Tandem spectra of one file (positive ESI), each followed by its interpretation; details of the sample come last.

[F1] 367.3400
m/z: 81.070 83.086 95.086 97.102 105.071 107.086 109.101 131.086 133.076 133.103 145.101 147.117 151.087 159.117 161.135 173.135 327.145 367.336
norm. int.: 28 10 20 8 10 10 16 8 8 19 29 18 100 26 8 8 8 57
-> By mass alone: 159.117 C12H15+, 151.087 C8H11N2O+, 147.117 C11H15+, 145.101 C11H13+, 133.076 C8H9N2+, 131.086 C10H11+, 109.101 C8H13+, 107.086 C8H11+, 97.102 C7H13+, 95.086 C7H11+, 83.086 C6H11+, 81.070 C6H9+. Eluted at 6.3 min.

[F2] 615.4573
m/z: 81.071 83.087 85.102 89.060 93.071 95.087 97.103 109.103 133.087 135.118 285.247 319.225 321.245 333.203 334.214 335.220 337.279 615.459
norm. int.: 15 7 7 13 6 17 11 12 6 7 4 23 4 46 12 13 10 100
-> By mass alone: 89.060 C4H9O2+, 81.071 C6H9+. Possible markers: 89.060 (polyethylene glycol unit). Eluted at 6.4 min.

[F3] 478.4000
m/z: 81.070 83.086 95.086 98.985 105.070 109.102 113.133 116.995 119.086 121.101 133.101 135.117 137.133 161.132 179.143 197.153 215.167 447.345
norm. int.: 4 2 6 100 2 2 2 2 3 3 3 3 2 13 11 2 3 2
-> By mass alone: 161.132 C12H17+, 95.086 C7H11+. Eluted at 6.4 min.

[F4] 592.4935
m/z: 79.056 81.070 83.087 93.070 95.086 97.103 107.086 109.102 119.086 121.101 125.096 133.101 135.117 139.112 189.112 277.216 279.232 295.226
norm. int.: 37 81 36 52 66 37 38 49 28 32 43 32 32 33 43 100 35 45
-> Ion C36H66NO5+, likely [M+NH4]+ of C36H62O5; structure open. Eluted at 6.4 min.
Peak assignments: 81.070 = C6H9+; 93.070 = C7H9+; 95.086 = C7H11+; 107.086 = C8H11+; 109.102 = C8H13+; 119.086 = C9H11+; 139.112 = C9H15O+; 189.112 = C9H17O4+; 277.216 = C18H29O2+; 279.232 = C18H31O2+; 295.226 = C18H31O3+

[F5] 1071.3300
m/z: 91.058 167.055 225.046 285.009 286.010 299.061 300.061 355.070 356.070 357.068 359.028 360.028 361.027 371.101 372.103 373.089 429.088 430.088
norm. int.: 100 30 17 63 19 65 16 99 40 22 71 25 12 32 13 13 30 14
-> Reads as siloxane background ion. Eluted at 6.4 min.

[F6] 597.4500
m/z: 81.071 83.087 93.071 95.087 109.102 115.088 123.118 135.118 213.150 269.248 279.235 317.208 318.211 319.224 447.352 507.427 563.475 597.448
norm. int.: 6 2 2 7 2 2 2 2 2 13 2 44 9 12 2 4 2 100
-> Ion C36H62NaO5+, likely [M+Na]+ of C36H62O5; structure open. This ion alone may not settle the call. Eluted at 6.4 min.
Peak assignments: 123.118 = C9H15+; 269.248 = C17H33O2+; 317.208 = C18H30NaO3+; 319.224 = C18H32NaO3+; 597.448 = precursor

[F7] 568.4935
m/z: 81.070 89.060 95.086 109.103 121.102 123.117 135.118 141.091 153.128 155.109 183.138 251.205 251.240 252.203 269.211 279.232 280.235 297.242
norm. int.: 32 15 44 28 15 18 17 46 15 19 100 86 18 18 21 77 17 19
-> Ion formula probably C34H66NO5+. Eluted at 6.5 min.
Peak assignments: 81.070 = C6H9+; 95.086 = C7H11+; 123.117 = C9H15+; 141.091 = C8H13O2+; 153.128 = C10H17O+; 183.138 = C11H19O2+; 269.211 = C16H29O3+; 279.232 = C18H31O2+; 297.242 = C18H33O3+

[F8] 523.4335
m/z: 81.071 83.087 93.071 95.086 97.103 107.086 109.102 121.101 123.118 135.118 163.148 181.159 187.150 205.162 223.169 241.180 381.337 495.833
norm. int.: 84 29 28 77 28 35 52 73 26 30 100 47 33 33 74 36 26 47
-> Ion C32H59O5+, likely [M+H]+ of C32H58O5; structure open. Eluted at 6.5 min.
Peak assignments: 81.071 = C6H9+; 95.086 = C7H11+; 107.086 = C8H11+; 109.102 = C8H13+; 163.148 = C12H19+; 181.159 = C12H21O+; 223.169 = C14H23O2+; 241.180 = C14H25O3+; 381.337 = C24H45O3+

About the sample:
Source given for the study: Homo sapiens
Instrument: Q Exactive
Preparation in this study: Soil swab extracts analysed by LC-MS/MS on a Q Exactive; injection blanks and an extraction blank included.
This injection: health: post rupture; time: 18 days since placement; setting: pine forest; treatment: corpse decomposition; material: soil beneath corpse left hip
Data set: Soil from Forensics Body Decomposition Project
Keywords: Corpse, Swab, Decomposition
